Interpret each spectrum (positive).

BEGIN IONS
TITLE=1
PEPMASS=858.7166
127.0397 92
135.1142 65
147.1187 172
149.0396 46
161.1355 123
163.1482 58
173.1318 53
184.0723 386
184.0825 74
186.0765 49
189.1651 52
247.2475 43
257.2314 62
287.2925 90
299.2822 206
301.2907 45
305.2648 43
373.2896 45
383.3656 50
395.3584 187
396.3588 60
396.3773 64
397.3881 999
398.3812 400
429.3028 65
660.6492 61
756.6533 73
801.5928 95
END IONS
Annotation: By mass alone: 173.1318 C13H17+, 163.1482 C12H19+, 127.0397 C6H7O3+. tR 382 s. CE 20.

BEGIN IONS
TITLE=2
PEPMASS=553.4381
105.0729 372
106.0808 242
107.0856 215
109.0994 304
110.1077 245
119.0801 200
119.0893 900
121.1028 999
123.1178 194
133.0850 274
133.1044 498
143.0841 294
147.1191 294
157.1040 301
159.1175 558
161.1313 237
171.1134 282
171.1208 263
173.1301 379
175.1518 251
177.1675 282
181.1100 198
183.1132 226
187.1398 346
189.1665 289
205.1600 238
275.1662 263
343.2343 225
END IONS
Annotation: Tentative composition C40H57O+. A better scan would help confirm this. Much of the strong signal is not assigned to this ion. tR 384 s. CE 20.

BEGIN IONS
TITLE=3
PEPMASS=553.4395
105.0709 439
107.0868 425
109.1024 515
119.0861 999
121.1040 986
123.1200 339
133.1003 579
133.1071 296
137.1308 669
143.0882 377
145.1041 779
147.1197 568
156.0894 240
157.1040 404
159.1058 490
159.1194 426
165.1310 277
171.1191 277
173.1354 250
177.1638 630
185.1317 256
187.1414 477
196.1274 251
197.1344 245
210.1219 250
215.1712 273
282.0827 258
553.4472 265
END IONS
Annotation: Tentative composition C40H57O+. A better scan would help confirm this. Much of the strong signal is not assigned to this ion. tR 383 s. CE 20.

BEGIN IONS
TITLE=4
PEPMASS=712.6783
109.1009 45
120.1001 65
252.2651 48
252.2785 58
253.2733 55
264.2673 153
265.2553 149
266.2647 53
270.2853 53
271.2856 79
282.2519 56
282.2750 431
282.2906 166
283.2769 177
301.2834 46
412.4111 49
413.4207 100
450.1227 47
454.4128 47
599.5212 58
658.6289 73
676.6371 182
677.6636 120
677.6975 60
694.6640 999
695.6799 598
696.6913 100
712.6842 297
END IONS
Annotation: Tentative composition C44H90NO5+. A better scan would help confirm this. tR 385 s. CE 20.

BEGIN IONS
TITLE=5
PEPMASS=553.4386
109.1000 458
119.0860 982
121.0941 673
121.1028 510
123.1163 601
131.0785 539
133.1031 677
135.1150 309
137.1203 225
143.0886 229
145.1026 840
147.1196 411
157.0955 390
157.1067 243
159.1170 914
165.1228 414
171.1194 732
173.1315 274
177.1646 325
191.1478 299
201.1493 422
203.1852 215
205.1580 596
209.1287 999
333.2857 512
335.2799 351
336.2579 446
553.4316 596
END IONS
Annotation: By mass alone: 165.1228 C6H17N2O3+, 159.1170 C12H15+, 123.1163 C9H15+, 119.0860 C9H11+. tR 382 s. CE 20.

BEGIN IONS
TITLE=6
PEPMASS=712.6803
123.1213 28
252.2619 26
264.2545 62
264.2689 301 C18H34N+
265.2500 47
265.2784 38
266.2501 43
282.2785 586 C18H36NO+
283.2781 39
283.2927 30
300.2835 292
300.3010 105
301.2919 64
412.4090 26
598.5065 106
599.4792 22
646.6486 24
658.6601 91
676.6508 204
677.6067 22
677.6622 70
677.6855 37
678.6653 22
694.6685 999 C44H88NO4+ (loss of H2O)
695.6733 514
696.5919 27
696.6546 37
696.6979 46
END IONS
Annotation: C44H90NO5+; most likely C44H89NO5 as [M+H]+. No structure assigned. A better scan would help confirm this. Estimated probability 0.88. tR 383 s. CE 20.

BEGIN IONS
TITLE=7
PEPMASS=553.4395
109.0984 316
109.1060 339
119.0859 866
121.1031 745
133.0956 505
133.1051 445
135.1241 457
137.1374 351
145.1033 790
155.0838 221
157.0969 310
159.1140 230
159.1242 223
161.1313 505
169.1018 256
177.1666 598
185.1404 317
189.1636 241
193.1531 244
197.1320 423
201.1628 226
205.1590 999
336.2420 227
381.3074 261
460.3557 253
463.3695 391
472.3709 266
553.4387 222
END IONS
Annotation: Tentative composition C40H57O+. Much of the strong signal is not assigned to this ion. tR 383 s. CE 20.

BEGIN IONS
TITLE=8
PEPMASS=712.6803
107.0875 136
111.0777 37
121.1026 46
123.1169 35
254.2775 39
264.2550 231
264.2666 225
265.2591 151
270.2686 56
270.2855 28
276.8483 24
282.0363 26
282.2805 579 C18H36NO+
283.2864 101
300.2816 218 C22H36+•
412.4137 47 C26H54NO2+
464.4468 47
658.6309 23
676.6520 83
676.6840 57
677.6362 77
677.6763 50
678.6772 24
694.6695 999 C44H88NO4+ (loss of H2O)
695.6593 253
695.6862 214
696.6738 158
712.6834 365 precursor
END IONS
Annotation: C44H90NO5+; most likely C44H89NO5 as [M+H]+. No structure assigned. A better scan would help confirm this. Estimated probability 0.88. tR 383 s. CE 20.

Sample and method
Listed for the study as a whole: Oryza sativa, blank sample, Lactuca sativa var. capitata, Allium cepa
MS platform: Waters Xevo G2 Q-Tof
Sample metadata: organism: Sesamum indicum; tissue: leaf, stem; growth med: soil (promix and vermiculite)
Project: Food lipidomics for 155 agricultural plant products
